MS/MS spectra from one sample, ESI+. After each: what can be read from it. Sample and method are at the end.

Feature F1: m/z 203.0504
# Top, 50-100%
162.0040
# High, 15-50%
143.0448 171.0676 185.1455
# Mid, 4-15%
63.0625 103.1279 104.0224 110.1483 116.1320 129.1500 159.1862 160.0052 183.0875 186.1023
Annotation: No confident formula. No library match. Observed at 197 s.

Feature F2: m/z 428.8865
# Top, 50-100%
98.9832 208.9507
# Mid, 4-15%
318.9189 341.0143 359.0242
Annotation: Reads as inorganic or metal-containing ion. Confidence 0.80. Observed at 206 s.

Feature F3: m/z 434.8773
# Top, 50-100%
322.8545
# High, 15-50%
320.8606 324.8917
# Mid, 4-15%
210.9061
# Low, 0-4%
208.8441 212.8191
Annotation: Reads as inorganic or metal-containing ion. Confidence 0.65. Observed at 213 s.

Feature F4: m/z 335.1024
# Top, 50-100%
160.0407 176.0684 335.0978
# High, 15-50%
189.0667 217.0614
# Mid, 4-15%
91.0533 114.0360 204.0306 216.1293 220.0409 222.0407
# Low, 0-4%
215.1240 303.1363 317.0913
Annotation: Small ions: 91.0533 C7H7+. Formula candidates: C16H16FN2O5+, score 0.54; C10H25O8P2+, score 0.18. Top candidate: [M+H]+ of C16H15FN2O5. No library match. Observed at 219 s.

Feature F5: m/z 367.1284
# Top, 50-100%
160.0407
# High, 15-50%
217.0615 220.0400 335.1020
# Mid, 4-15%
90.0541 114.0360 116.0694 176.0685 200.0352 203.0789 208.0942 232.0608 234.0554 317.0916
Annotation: Mass differences fit CH4O to 335.1020. Small ions: 90.0541 C3H8NO2+. Formula candidates: C12H23N4O7S+, score 0.17. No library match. Observed at 221 s.

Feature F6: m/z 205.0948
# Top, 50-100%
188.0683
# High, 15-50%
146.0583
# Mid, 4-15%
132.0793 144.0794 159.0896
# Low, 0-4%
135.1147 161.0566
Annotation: Mass differences fit NH3 to 188.0683. Formula candidates: C9H14N2NaO2+, score 0.32. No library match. Observed at 232 s.

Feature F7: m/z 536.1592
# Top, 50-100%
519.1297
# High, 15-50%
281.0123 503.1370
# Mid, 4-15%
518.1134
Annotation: Reads as siloxane background ion. A better scan would help confirm this. Confidence 0.93. Observed at 241 s.

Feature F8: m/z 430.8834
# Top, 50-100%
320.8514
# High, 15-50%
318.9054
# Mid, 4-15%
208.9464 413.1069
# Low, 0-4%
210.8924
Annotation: Reads as inorganic or metal-containing ion. Confidence 0.65. Observed at 255 s.

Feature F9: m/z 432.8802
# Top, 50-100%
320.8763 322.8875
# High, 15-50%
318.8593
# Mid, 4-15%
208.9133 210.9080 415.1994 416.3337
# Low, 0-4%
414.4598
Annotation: Reads as inorganic or metal-containing ion. A better scan would help confirm this. Confidence 0.78. Observed at 256 s.

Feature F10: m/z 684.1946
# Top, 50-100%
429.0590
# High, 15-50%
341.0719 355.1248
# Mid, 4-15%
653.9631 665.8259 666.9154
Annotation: Reads as siloxane background ion. A better scan would help confirm this. Confidence 0.93. Observed at 265 s.

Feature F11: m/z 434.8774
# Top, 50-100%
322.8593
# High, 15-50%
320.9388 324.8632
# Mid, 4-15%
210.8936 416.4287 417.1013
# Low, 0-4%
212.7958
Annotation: Reads as inorganic or metal-containing ion. Confidence 0.65. Observed at 286 s.

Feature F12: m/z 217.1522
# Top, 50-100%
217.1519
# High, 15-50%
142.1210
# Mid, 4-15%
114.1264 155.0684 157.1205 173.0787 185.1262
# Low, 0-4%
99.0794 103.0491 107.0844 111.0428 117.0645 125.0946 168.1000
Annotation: Mass differences fit CH4O to 185.1262, C2H5NO2 to 142.1210. No confident formula. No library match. Observed at 290 s.

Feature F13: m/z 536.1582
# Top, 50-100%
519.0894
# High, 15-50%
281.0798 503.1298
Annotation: Reads as siloxane background ion. A better scan would help confirm this. Confidence 0.93. Observed at 304 s.

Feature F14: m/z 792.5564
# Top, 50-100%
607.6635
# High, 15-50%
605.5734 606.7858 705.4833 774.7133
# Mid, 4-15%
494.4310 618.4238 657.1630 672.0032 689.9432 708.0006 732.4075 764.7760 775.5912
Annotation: Best ion formula, uncertain: C45H79NO8P+. A better scan would help confirm this. Some main peaks are unassigned, so the spectrum may be mixed. Observed at 312 s.

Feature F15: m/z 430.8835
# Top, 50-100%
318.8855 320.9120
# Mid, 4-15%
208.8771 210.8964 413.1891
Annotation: Reads as inorganic or metal-containing ion. Confidence 0.80. Observed at 315 s.

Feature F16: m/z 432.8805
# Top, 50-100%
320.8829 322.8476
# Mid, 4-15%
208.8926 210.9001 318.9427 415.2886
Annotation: Reads as inorganic or metal-containing ion. Confidence 0.80. Observed at 317 s.

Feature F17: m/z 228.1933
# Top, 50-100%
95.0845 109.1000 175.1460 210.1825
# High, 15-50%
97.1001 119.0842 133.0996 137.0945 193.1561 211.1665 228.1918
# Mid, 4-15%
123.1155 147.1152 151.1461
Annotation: Mass differences fit NH3 to 211.1665, H2O to 210.1825, H2O + NH3 to 193.1561. No confident formula. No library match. Observed at 351 s.

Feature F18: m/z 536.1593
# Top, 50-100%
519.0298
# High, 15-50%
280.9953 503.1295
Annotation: Reads as siloxane background ion. A better scan would help confirm this. Confidence 0.93. Observed at 372 s.

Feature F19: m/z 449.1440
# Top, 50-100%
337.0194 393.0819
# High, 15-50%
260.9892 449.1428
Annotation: Mass differences fit C4H8 to 393.0819. Formula candidates: C22H25O10+, score 0.87. Top candidate: [M+H]+ of C22H24O10. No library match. Observed at 382 s.

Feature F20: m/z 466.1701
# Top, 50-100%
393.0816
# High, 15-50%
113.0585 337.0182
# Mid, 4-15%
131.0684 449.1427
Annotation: Mass differences fit NH3 to 449.1427. No confident formula. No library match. Observed at 383 s.

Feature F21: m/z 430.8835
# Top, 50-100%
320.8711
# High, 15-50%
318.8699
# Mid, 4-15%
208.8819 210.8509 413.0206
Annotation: Reads as inorganic or metal-containing ion. A better scan would help confirm this. Confidence 0.78. Observed at 386 s.

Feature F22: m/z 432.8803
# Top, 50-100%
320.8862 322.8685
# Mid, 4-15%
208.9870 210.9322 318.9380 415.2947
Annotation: Reads as inorganic or metal-containing ion. A better scan would help confirm this. Confidence 0.78. Observed at 388 s.

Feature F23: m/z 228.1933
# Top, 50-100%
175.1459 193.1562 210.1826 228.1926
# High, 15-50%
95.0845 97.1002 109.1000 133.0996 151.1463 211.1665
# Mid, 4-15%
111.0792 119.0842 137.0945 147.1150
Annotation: Mass differences fit NH3 to 211.1665, H2O to 210.1826, H2O + NH3 to 193.1562. No confident formula. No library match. Observed at 414 s.

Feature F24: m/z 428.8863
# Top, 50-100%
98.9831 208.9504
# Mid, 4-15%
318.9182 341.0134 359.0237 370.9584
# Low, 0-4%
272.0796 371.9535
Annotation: Reads as inorganic or metal-containing ion. Confidence 0.80. Observed at 418 s.

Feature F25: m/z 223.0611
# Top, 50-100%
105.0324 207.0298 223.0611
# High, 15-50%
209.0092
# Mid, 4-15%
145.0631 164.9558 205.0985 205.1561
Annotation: Formula candidates: C12H7N4O+, score 0.33. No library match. Observed at 434 s.

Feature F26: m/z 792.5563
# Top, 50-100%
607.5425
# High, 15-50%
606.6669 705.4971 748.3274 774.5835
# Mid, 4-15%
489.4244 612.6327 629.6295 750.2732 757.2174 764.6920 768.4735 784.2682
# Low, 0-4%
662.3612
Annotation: Best ion formula, uncertain: C45H79NO8P+. A better scan would help confirm this. Observed at 444 s.

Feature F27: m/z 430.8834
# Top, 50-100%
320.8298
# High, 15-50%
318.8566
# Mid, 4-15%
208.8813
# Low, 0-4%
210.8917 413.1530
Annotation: Reads as inorganic or metal-containing ion. Confidence 0.80. Observed at 452 s.

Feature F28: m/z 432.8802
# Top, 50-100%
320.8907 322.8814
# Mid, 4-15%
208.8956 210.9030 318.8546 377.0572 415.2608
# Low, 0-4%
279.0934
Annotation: Reads as inorganic or metal-containing ion. Confidence 0.65. Observed at 453 s.

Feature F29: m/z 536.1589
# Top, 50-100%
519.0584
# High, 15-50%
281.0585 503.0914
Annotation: Reads as siloxane background ion. A better scan would help confirm this. Confidence 0.93. Observed at 462 s.

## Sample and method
Species: Homo sapiens
MS platform: LTQ Orbitrap Velos
Preparation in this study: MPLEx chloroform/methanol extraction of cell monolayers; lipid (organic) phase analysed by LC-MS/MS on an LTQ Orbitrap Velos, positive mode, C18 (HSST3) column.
Treatment: pandemic H1N1 influenza virus (Cal04)
Time: 36 h
Material: cultured lung cells, lipid extract
Strain: Calu-3
Method: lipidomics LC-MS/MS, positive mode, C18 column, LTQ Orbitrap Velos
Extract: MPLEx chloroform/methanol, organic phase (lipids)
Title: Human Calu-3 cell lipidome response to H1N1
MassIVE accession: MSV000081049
